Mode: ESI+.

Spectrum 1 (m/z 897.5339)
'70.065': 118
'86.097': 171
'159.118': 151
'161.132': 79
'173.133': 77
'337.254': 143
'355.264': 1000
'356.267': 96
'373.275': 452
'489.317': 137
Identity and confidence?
By mass alone: 173.133 C13H17+, 161.132 C12H17+, 159.118 C12H15+, 86.097 C5H12N+, 70.065 C4H8N+. No formula scored well. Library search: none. Elutes at 272 s.
